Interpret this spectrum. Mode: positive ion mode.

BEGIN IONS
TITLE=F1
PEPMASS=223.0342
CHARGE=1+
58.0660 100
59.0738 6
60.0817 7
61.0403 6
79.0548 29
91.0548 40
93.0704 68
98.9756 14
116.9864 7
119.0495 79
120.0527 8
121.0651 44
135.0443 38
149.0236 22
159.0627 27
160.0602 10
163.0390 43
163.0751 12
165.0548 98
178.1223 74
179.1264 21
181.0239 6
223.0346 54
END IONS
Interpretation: Ion formula C5H13NaO6P+; adduct and structure open. This ion alone may not settle the call. Much of the strong signal is not assigned to this ion. RT = 1.6 min

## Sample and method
Species: Homo sapiens
Acquired on: Q-Exactive MS
Study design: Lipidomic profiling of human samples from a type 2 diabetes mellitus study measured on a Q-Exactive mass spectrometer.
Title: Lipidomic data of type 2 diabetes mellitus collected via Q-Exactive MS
Tags: metabolomics
Accession: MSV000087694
